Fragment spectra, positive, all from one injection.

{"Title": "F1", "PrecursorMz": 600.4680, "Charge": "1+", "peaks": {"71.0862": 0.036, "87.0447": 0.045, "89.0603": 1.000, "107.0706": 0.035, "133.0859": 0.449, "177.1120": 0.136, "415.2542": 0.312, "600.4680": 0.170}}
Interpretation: Likely Polidocanol, CCCCCCCCCCCCOCCOCCOCCOCCOCCOCCOCCOCCOCCO or a close isomer (C30H62O10, [M+NH4]+). Class: Organooxygen compounds. Retention 318 s.
Chance of each structure for C30H62O10 [M+NH4]+: Polidocanol, CCCCCCCCCCCCOCCOCCOCCOCCOCCOCCOCCOCCOCCO 0.85; something else 0.15
Peaks: m/z 87.0447 C4H7O2+; m/z 89.0603 C4H9O2+; m/z 133.0859 C6H13O3+; m/z 177.1120 C8H17O4+; m/z 415.2542 C18H39O10+ (loss of C12H27N); m/z 600.4680 C30H66NO10+ precursor

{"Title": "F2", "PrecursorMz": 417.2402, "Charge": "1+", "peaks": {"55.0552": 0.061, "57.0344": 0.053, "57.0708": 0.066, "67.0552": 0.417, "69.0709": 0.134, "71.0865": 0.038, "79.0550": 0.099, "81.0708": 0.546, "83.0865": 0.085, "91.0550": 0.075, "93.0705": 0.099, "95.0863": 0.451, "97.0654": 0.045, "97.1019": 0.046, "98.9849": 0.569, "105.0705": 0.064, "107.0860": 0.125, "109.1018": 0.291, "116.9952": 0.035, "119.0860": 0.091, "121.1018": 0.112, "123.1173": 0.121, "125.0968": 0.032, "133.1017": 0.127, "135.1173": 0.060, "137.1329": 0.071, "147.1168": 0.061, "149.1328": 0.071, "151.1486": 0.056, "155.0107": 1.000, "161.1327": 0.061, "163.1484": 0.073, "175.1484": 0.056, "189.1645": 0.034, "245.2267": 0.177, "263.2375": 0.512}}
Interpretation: Tentative composition C21H38O6P+. Retention 295 s.
Chance of each structure for C21H37O6P [M+H]+: CPA(18:2(9Z,12Z)/0:0), CCCCCC=CCC=CCCCCCCCC(=O)OCC1COP(=O)(O)O1 0.43; something else 0.57
Peaks: m/z 55.0552 C4H7+; m/z 57.0344 C3H5O+; m/z 57.0708 C4H9+; m/z 67.0552 C5H7+; m/z 69.0709 C5H9+; m/z 79.0550 C6H7+; m/z 81.0708 C6H9+; m/z 83.0865 C6H11+; m/z 91.0550 C7H7+; m/z 93.0705 C7H9+; m/z 95.0863 C7H11+; m/z 97.0654 C6H9O+; m/z 97.1019 C7H13+; m/z 98.9849 H4O4P+; m/z 105.0705 C8H9+; m/z 107.0860 C8H11+; m/z 109.1018 C8H13+; m/z 119.0860 C9H11+; m/z 121.1018 C9H13+; m/z 123.1173 C9H15+; m/z 133.1017 C10H13+; m/z 135.1173 C10H15+; m/z 137.1329 C10H17+; m/z 147.1168 C11H15+; m/z 149.1328 C11H17+; m/z 151.1486 C11H19+; m/z 155.0107 C3H8O5P+; m/z 161.1327 C12H17+; m/z 163.1484 C12H19+; m/z 175.1484 C13H19+; m/z 245.2267 C18H29+ (loss of C3H9O6P); m/z 263.2375 C18H31O+ (loss of C3H7O5P)

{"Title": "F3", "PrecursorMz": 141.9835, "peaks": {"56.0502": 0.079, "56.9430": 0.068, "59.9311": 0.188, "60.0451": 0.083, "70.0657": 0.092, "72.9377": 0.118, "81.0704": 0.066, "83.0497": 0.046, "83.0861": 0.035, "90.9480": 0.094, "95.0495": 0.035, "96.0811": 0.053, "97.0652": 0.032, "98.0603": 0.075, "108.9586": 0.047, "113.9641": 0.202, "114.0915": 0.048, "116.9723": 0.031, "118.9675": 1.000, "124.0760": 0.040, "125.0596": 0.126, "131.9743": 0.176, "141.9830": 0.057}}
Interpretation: Likely chromium adduct ion: CrC2H6N2O2+. Retention 278 s.

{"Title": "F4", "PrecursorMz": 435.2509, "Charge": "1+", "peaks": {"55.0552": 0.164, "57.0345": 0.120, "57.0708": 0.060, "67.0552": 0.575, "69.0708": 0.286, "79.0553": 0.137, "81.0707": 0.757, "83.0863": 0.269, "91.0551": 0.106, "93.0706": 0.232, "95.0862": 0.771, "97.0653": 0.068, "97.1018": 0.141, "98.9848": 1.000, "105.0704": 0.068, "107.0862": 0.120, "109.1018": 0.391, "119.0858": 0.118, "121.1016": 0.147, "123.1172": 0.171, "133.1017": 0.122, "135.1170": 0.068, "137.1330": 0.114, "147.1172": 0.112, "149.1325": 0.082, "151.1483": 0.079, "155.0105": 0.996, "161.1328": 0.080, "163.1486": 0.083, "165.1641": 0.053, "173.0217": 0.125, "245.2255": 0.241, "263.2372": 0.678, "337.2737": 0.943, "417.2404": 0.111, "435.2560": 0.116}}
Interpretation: A weak lead: LPA 18:2, C21H39O7P, [M+H]+. Retention 288 s.
Peaks: m/z 55.0552 C4H7+; m/z 57.0345 C3H5O+; m/z 57.0708 C4H9+; m/z 67.0552 C5H7+; m/z 69.0708 C5H9+; m/z 79.0553 C6H7+; m/z 81.0707 C6H9+; m/z 83.0863 C6H11+; m/z 91.0551 C7H7+; m/z 93.0706 C7H9+; m/z 95.0862 C7H11+; m/z 97.0653 C6H9O+; m/z 97.1018 C7H13+; m/z 98.9848 H4O4P+; m/z 105.0704 C8H9+; m/z 107.0862 C8H11+; m/z 109.1018 C8H13+; m/z 119.0858 C9H11+; m/z 121.1016 C9H13+; m/z 123.1172 C9H15+; m/z 133.1017 C10H13+; m/z 135.1170 C10H15+; m/z 137.1330 C10H17+; m/z 147.1172 C11H15+; m/z 149.1325 C11H17+; m/z 151.1483 C11H19+; m/z 155.0105 C3H8O5P+; m/z 161.1328 C12H17+; m/z 163.1486 C12H19+; m/z 165.1641 C12H21+; m/z 173.0217 C3H10O6P+; m/z 245.2255 C18H29+ (loss of C3H11O7P); m/z 263.2372 C18H31O+ (loss of C3H9O6P); m/z 337.2737 C21H37O3+ (loss of H3PO4); m/z 417.2404 C21H38O6P+ (loss of H2O); m/z 435.2560 C21H40O7P+ precursor

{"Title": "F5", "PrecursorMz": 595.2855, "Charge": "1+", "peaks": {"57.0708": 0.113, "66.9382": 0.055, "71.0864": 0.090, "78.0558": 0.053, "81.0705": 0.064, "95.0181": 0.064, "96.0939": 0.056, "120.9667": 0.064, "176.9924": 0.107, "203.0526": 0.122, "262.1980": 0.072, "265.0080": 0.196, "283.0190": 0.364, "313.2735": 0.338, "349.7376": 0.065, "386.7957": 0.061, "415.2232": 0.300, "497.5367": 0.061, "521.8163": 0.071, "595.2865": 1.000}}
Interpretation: Probably LPI 16:0, C25H49O12P, as [M+Na]+. Retention 274 s.
Peaks: m/z 57.0708 C4H9+; m/z 71.0864 C5H11+; m/z 81.0705 C6H9+; m/z 176.9924 C3H7NaO5P+; m/z 203.0526 C6H12NaO6+; m/z 265.0080 C6H11NaO8P+; m/z 283.0190 C6H13NaO9P+; m/z 313.2735 C19H37O3+; m/z 415.2232 C19H37NaO6P+ (loss of C6H12O6); m/z 595.2865 C25H49NaO12P+ precursor

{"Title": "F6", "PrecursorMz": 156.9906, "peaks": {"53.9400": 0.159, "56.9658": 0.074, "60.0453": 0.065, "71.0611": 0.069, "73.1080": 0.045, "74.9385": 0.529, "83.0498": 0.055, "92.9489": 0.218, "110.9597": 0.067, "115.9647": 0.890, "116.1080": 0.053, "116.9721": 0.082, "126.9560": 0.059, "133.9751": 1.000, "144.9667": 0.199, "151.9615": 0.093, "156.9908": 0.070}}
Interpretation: Reads as inorganic or metal-containing ion. Retention 289 s.

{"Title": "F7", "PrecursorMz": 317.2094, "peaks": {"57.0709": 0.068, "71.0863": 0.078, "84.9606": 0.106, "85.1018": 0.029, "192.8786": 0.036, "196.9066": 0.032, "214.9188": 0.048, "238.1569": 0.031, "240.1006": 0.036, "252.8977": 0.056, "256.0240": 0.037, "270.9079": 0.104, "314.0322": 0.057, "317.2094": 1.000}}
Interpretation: The ion is C18H30NaO3+. This ion alone may not settle the call. Retention 283 s.

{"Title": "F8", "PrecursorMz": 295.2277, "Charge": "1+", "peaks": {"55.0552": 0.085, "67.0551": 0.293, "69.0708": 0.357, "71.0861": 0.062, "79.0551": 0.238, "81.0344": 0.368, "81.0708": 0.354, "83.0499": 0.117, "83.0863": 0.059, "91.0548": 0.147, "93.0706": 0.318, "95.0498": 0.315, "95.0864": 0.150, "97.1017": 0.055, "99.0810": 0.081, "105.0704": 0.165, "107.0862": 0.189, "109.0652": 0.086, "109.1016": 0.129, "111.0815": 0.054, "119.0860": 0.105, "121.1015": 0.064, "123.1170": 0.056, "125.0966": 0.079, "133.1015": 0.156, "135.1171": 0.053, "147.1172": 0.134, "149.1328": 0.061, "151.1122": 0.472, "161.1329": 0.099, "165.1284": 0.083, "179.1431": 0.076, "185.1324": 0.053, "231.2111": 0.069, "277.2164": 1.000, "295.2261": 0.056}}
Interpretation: Probably FA 18:3;O, C18H30O3, as [M+H]+. Retention 282 s.
Peaks: m/z 55.0552 C4H7+; m/z 67.0551 C5H7+; m/z 69.0708 C5H9+; m/z 71.0861 C5H11+; m/z 79.0551 C6H7+; m/z 81.0344 C5H5O+; m/z 81.0708 C6H9+; m/z 83.0499 C5H7O+; m/z 83.0863 C6H11+; m/z 91.0548 C7H7+; m/z 93.0706 C7H9+; m/z 95.0498 C6H7O+; m/z 95.0864 C7H11+; m/z 97.1017 C7H13+ (loss of C11H18O3); m/z 99.0810 C6H11O+ (loss of C12H20O2); m/z 105.0704 C8H9+ (loss of C10H22O3); m/z 107.0862 C8H11+ (loss of C10H20O3); m/z 109.0652 C7H9O+ (loss of C11H22O2); m/z 109.1016 C8H13+ (loss of C10H18O3); m/z 111.0815 C7H11O+ (loss of C11H20O2); m/z 119.0860 C9H11+ (loss of C9H20O3); m/z 121.1015 C9H13+ (loss of C9H18O3); m/z 123.1170 C9H15+ (loss of C9H16O3); m/z 125.0966 C8H13O+ (loss of C10H18O2); m/z 133.1015 C10H13+ (loss of C8H18O3); m/z 135.1171 C10H15+ (loss of C8H16O3); m/z 147.1172 C11H15+ (loss of C7H16O3); m/z 149.1328 C11H17+ (loss of C7H14O3); m/z 151.1122 C10H15O+ (loss of C8H16O2); m/z 161.1329 C12H17+ (loss of C6H14O3); m/z 165.1284 C11H17O+ (loss of C7H14O2); m/z 179.1431 C12H19O+ (loss of C6H12O2); m/z 231.2111 C17H27+ (loss of CH2O2 + H2O); m/z 277.2164 C18H29O2+ (loss of H2O); m/z 295.2261 C18H31O3+ precursor

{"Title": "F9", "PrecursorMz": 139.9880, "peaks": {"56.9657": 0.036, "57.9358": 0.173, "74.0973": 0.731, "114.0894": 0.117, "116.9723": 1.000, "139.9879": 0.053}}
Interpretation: Reads as inorganic or metal-containing ion. A better scan would help confirm this. Retention 306 s.

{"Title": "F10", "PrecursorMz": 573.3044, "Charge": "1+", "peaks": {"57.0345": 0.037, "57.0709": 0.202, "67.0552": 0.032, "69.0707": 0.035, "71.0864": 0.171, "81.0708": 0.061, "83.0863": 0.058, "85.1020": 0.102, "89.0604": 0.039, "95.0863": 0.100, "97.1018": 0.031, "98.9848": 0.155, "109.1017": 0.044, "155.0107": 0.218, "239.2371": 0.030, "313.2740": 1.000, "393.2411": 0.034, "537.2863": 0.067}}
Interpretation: Probably LPI 16:0, C25H49O12P, as [M+H]+. Retention 271 s.
Peaks: m/z 57.0709 C4H9+; m/z 71.0864 C5H11+; m/z 81.0708 C6H9+; m/z 83.0863 C6H11+; m/z 85.1020 C6H13+; m/z 95.0863 C7H11+; m/z 98.9848 H4O4P+; m/z 109.1017 C8H13+; m/z 155.0107 C3H8O5P+; m/z 313.2740 C19H37O3+; m/z 537.2863 C25H46O10P+ (loss of 2 H2O)

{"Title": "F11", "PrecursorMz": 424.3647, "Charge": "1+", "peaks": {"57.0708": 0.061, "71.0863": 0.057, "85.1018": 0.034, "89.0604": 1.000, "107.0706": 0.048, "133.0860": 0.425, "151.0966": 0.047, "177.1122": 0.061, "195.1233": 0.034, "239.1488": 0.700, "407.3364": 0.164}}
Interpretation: Likely Laureth-5, CCCCCCCCCCCCOCCOCCOCCOCCOCCO or a close isomer (C22H46O6, [M+NH4]+). Class: Organooxygen compounds. Retention 319 s.
Chance of each structure for C22H46O6 [M+NH4]+: Laureth-5, CCCCCCCCCCCCOCCOCCOCCOCCOCCO 0.48; CCCCCCCCCCC(C)OCCOCCOCCOCCOCCO 0.17; CCCCCCCCCC(CC)OCCOCCOCCOCCOCCO 0.09; CCCCCCCC(CCCC)OCCOCCOCCOCCOCCO 0.04; something else 0.22
Peaks: m/z 57.0708 C4H9+; m/z 71.0863 C5H11+; m/z 107.0706 C4H11O3+; m/z 151.0966 C6H15O4+; m/z 239.1488 C10H23O6+ (loss of C12H27N); m/z 407.3364 C22H47O6+ (loss of NH3)

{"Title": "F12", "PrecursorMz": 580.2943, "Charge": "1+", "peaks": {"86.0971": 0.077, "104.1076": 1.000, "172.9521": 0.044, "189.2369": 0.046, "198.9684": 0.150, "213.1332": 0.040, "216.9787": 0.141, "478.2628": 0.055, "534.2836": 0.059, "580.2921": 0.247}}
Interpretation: Fragments with one fitting formula: 104.1076 C5H14NO+, 86.0971 C5H12N+. Formula: undetermined. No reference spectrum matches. Retention 283 s.

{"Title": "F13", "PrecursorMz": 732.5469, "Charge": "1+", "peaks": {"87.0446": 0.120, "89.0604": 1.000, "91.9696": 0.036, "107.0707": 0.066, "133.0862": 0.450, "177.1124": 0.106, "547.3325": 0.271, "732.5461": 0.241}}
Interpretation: [M+NH4]+ of C36H74O13; a weak lead is CCCCCCCCCCCCOCCOCCOCCOCCOCCOCCOCCOCCOCCOCCOCCOCCO or something close to it. Class: Organooxygen compounds. Retention 310 s.
Chance of each structure for C36H74O13 [M+NH4]+: CCCCCCCCCCCCOCCOCCOCCOCCOCCOCCOCCOCCOCCOCCOCCOCCO 0.57; CCCCCCCCCCCCC(O)COCCOCCOCCOCCOCCOCCOCCOCCOCCOCCOCCO 0.03; something else 0.40
Peaks: m/z 87.0446 C4H7O2+; m/z 89.0604 C4H9O2+; m/z 107.0707 C4H11O3+; m/z 133.0862 C6H13O3+; m/z 177.1124 C8H17O4+; m/z 547.3325 C24H51O13+ (loss of C12H27N); m/z 732.5461 C36H78NO13+ precursor

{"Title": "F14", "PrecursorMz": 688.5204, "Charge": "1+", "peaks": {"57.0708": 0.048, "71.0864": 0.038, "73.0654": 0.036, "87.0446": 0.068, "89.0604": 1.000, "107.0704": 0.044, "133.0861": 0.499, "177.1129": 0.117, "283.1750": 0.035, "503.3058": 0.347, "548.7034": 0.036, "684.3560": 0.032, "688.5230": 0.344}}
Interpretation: C34H74NO12+; most likely C34H70O12 as [M+NH4]+. No structure assigned. Class: Organooxygen compounds. Retention 317 s.
Chance of each structure for C34H70O12 [M+NH4]+: CCCCCCCCCCCCOCCOCCOCCOCCOCCOCCOCCOCCOCCOCCOCCO 0.31; CCCCCCCCCCC(C)OCCOCCOCCOCCOCCOCCOCCOCCOCCOCCOCCO (in silico) 0.04; something else 0.65
Peaks: m/z 57.0708 C4H9+; m/z 87.0446 C4H7O2+; m/z 89.0604 C4H9O2+; m/z 107.0704 C4H11O3+; m/z 133.0861 C6H13O3+; m/z 177.1129 C8H17O4+; m/z 503.3058 C22H47O12+ (loss of C12H27N); m/z 688.5230 C34H74NO12+ precursor

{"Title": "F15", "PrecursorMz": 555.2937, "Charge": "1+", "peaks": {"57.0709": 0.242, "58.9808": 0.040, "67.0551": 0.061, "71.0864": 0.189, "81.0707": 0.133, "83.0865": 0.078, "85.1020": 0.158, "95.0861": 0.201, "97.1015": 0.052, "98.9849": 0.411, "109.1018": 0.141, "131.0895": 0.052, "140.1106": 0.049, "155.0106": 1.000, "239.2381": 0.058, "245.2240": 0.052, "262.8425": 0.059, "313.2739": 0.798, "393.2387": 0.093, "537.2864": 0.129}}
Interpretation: Probably LPI 16:0, C25H49O12P, as [M+H-H2O]+. Retention 272 s.
Peaks: m/z 57.0709 C4H9+; m/z 67.0551 C5H7+; m/z 71.0864 C5H11+; m/z 81.0707 C6H9+; m/z 83.0865 C6H11+; m/z 85.1020 C6H13+; m/z 95.0861 C7H11+; m/z 97.1015 C7H13+; m/z 98.9849 H4O4P+; m/z 109.1018 C8H13+; m/z 155.0106 C3H8O5P+; m/z 239.2381 C16H31O+; m/z 313.2739 C19H37O3+; m/z 393.2387 C19H38O6P+ (loss of C6H10O5)

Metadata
Organism: Solanum tuberosum
Mass spectrometer: Orbitrap
Sample: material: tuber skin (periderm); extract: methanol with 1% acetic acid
Tags: Solanum tuberosum, Colletotrichum coccodes, plant-pathogen interaction
Repository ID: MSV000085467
